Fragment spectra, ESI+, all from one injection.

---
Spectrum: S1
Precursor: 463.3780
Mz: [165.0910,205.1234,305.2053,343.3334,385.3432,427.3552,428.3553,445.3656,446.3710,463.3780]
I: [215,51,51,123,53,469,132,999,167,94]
annotation: ["C10H13O2+",null,null,null,null,"C29H47O2+ loss of 2 H2O",null,"C29H49O3+ loss of H2O",null,"C29H51O4+ (precursor)"]
Annotation: C29H51O4+; most likely C29H50O4 as [M+H]+. No structure assigned. Confidence 0.81. tR 711 s.

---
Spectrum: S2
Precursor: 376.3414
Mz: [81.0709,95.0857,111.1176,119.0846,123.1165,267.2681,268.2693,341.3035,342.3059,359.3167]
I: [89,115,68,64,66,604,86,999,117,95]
annotation: [null,"C7H11+",null,"C9H11+",null,"C18H35O+",null,"C21H41O3+ loss of H2O + NH3",null,null]
Annotation: Likely the lipid MG 18:0 (C21H42O4, [M+NH4]+). Confidence 0.72. tR 717 s.

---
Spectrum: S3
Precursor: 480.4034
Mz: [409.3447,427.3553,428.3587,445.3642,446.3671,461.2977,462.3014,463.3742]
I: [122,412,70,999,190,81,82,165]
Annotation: Tentative composition C29H54NO4+. Another ion of the same compound would help confirm this. tR 692 s.

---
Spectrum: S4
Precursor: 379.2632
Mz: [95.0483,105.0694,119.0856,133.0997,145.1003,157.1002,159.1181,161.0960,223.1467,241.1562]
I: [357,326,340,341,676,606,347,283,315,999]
annotation: ["C6H7O+","C8H9+","C9H11+",null,"C11H13+","C12H13+",null,"C11H13O+","C17H19+",null]
Annotation: Composition C26H35O2+; not identified further. Confidence 0.96. tR 775 s.

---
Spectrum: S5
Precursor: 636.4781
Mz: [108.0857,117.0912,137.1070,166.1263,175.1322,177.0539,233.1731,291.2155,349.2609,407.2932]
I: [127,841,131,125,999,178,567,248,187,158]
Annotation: Low-mass fragments fit 137.1070 C8H13N2+, 117.0912 C6H13O2+. No confident formula. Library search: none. tR 766 s.

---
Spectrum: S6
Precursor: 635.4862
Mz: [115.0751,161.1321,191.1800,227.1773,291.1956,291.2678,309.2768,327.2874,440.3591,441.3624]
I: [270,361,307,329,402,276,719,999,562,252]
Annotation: Low-mass fragments fit 115.0751 C6H11O2+. No confident formula. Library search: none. tR 784 s.

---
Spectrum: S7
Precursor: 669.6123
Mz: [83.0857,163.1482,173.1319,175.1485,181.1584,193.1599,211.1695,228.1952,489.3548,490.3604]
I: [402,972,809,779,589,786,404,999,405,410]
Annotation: Low-mass fragments fit 173.1319 C13H17+, 163.1482 C12H19+, 83.0857 C6H11+. No confident formula. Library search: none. tR 722 s.

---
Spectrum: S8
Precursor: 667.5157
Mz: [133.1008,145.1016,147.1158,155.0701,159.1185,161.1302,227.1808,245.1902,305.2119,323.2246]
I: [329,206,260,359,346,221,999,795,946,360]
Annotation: Low-mass fragments fit 155.0701 C8H11O3+, 147.1158 C11H15+. No confident formula. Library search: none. tR 751 s.

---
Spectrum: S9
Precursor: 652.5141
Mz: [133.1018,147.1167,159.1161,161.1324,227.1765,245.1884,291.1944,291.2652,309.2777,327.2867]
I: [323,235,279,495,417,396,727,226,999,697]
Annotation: Low-mass fragments fit 159.1161 C12H15+, 147.1167 C11H15+. No confident formula. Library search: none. tR 762 s.

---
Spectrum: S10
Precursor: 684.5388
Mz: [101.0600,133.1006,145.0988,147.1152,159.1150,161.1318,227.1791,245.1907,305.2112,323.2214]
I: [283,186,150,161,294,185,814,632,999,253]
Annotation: Low-mass fragments fit 101.0600 C5H9O2+. No confident formula. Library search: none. tR 754 s.

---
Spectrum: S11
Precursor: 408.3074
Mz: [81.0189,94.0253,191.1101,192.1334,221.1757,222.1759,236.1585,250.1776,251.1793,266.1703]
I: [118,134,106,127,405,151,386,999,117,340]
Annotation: No confident formula. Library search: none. tR 719 s.

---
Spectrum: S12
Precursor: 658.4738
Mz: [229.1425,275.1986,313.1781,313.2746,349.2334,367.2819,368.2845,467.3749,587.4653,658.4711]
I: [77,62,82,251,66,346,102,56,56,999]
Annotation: Tentative composition C32H68NO12+. The call may need more than this one scan. tR 785 s.

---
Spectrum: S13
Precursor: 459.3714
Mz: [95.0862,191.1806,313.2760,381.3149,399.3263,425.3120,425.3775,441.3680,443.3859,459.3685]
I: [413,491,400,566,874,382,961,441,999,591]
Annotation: No confident formula. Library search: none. tR 737 s.

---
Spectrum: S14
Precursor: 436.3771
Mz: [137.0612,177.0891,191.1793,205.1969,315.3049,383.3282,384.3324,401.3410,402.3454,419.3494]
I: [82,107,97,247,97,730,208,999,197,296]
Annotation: C27H50NO3+; most likely C27H46O3 as [M+NH4]+. No structure assigned. tR 718 s.

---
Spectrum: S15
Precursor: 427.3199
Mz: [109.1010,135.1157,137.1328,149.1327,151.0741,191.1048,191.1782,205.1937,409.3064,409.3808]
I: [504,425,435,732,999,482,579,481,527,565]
annotation: ["C8H13+",null,"C10H17+",null,"C9H11O2+",null,"C14H23+","C15H25+",null,null]
Annotation: C28H43O3+; most likely C28H42O3 as [M+H]+. No structure assigned. Likely class: Prenol lipids. Confidence 0.90. tR 771 s.
Ranked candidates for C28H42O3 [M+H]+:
  0.10 13'-Hydroxy-gamma-tocotrienol, CC(=CCCC(C)=CCCC(C)=CCCC1(C)CCc2cc(O)c(C)c(C)c2O1)CO
  0.90 other

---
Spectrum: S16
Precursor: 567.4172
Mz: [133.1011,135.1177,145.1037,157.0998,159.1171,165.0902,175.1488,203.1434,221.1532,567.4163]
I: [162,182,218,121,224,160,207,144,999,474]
annotation: [null,null,null,"C12H13+","C12H15+","C10H13O2+",null,"C14H19O+","C14H21O2+","C40H55O2+ (precursor)"]
Annotation: C40H55O2+; most likely C40H54O2 as [M+H]+. No structure assigned. This scan alone may not settle the call. Confidence 0.79. tR 769 s.

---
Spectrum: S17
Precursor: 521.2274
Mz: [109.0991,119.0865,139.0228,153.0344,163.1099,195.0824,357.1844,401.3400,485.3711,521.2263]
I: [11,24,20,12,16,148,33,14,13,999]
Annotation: No confident formula. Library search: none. tR 687 s.

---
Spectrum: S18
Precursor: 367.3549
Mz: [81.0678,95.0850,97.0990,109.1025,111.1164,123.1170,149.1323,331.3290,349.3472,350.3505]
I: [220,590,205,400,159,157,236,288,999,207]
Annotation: Low-mass fragments fit 111.1164 C8H15+, 95.0850 C7H11+. No confident formula. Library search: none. tR 792 s.

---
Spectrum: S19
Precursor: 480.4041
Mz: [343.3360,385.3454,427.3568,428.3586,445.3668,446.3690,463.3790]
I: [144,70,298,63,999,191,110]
annotation: ["C25H43+","C27H45O+ loss of C2H9NO3","C29H47O2+ loss of 2 H2O + NH3",null,"C29H49O3+ loss of H2O + NH3",null,"C29H51O4+ loss of NH3"]
Annotation: C29H54NO4+; most likely C29H50O4 as [M+NH4]+. No structure assigned. Confidence 0.72. tR 741 s.

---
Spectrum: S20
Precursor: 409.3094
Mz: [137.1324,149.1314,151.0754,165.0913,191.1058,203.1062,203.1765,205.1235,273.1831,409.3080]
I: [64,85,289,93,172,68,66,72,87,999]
annotation: ["C10H17+",null,"C9H11O2+","C10H13O2+","C12H15O2+","C13H15O2+",null,null,null,"C28H41O2+ (precursor)"]
Annotation: C28H41O2+; most likely C28H40O2 as [M+H]+. No structure assigned. Confidence 0.79. tR 790 s.
Ranked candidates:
  0.19 CC(C)=CCCC(C)=CCCC(C)=CCCC1(C)C=Cc2cc(O)c(C)c(C)c2O1 as [M+H]+
  0.08 CC(C)=CCCC(C)=CCCC(C)=CCCC(C)=CCC1=CC(=O)C(C)=C(C)C1=O as [M+H]+
  0.06 13'-Hydroxy-gamma-tocotrienol, CC(=CCCC(C)=CCCC(C)=CCCC1(C)CCc2cc(O)c(C)c(C)c2O1)CO as [M+H-H2O]+
  0.03 COc1cc(C)c2c(c1)C=CC(C)(CCC=C(C)CCC=C(C)CCC=C(C)C)O2 as [M+H]+ (in silico)
  0.64 other

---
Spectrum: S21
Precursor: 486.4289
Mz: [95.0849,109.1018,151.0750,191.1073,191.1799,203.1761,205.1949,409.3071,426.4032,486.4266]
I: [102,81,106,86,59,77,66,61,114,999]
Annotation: Tentative composition C32H56NO2+. This scan alone may not settle the call. tR 763 s.

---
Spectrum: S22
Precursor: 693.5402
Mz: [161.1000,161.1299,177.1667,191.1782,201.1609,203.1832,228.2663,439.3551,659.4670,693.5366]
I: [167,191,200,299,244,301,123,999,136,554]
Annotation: No confident formula. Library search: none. tR 785 s.

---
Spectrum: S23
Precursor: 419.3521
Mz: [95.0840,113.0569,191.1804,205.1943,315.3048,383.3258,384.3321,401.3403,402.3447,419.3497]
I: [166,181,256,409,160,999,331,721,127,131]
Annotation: Tentative composition C27H47O3+. Another ion of the same compound would help confirm this. tR 716 s.

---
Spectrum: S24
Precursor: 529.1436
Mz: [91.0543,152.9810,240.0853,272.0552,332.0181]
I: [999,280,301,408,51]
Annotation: Low-mass fragments fit 91.0543 C7H7+. Possible markers: 91.0543 (benzyl or tropylium). Ranked ion formulas (unconfirmed): C24H30N2NaO6S2+ 0.11. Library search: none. tR 710 s.

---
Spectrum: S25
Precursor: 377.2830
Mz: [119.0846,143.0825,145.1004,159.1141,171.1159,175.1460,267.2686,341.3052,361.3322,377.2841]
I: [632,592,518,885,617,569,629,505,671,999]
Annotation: Tentative composition C27H37O+. May be an in-source fragment. tR 713 s.

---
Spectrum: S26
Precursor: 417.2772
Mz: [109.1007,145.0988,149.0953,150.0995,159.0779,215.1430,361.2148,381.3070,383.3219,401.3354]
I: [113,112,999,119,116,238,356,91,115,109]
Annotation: Losses from the precursor: C4H8 to 361.2148. Low-mass fragments fit 109.1007 C8H13+. Ranked ion formulas (unconfirmed): C21H41N2O4S+ 0.08. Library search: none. tR 713 s.

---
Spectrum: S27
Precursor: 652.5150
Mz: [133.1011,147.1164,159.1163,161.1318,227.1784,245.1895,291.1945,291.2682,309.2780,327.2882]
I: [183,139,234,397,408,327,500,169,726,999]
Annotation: Ranked ion formulas (unconfirmed): C38H70NO7+ 0.75. Top candidate: [M+H]+ of C38H69NO7. Assuming C38H70NO7+: fragment formulas: 327.2882 C20H39O3+, 309.2780 C20H37O2+, 291.2682 C20H35O+, 291.1945 C18H27O3+, 245.1895 C17H25O+, 227.1784 C17H23+, 159.1163 C12H15+, 147.1164 C11H15+. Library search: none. tR 782 s.

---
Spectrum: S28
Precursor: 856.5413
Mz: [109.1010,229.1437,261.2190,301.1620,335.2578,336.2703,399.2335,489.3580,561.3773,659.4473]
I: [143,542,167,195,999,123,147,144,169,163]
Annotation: Low-mass fragments fit 109.1010 C8H13+. No confident formula. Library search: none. tR 727 s.

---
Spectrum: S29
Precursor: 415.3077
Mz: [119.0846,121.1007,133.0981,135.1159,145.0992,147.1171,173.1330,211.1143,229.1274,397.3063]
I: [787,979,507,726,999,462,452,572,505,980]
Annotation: Low-mass fragments fit 147.1171 C11H15+, 119.0846 C9H11+. No confident formula. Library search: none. tR 689 s.

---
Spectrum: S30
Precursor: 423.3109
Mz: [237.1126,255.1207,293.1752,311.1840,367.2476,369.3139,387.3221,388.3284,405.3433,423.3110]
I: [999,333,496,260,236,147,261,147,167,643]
annotation: ["C13H17O4+",null,"C17H25O4+","C17H27O5+","C21H35O5+ loss of C4H8",null,null,null,null,"C25H43O5+ (precursor)"]
Annotation: Tentative composition C25H43O5+. Confidence 0.58. tR 723 s.

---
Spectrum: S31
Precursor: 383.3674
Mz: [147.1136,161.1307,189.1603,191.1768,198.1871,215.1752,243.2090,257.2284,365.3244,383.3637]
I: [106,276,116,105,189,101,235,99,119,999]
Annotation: No confident formula. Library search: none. tR 779 s.

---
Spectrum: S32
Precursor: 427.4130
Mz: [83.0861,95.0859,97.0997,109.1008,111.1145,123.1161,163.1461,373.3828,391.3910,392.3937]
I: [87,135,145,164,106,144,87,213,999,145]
annotation: ["C6H11+","C7H11+",null,"C8H13+",null,null,null,"C27H49+ loss of 3 H2O","C27H51O+ loss of 2 H2O",null]
Annotation: Tentative composition C27H55O3+. Confidence 0.68. tR 721 s.

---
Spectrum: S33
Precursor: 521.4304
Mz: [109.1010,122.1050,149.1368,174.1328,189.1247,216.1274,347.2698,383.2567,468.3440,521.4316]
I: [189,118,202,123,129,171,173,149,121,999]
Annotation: Tentative composition C31H57N2O4+. Another ion of the same compound would help confirm this. tR 742 s.

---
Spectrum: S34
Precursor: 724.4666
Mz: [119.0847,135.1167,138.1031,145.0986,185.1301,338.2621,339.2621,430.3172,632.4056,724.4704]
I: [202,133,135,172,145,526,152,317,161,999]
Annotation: Low-mass fragments fit 119.0847 C9H11+. No confident formula. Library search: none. tR 736 s.

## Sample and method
Organism or sample type: Euphorbia hirta
Mass spectrometer: Maxis II q-TOF
Study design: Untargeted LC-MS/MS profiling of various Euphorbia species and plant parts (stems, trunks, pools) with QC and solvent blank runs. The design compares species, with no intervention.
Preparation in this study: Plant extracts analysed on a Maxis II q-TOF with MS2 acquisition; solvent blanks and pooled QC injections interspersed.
Data set: Various plant parts
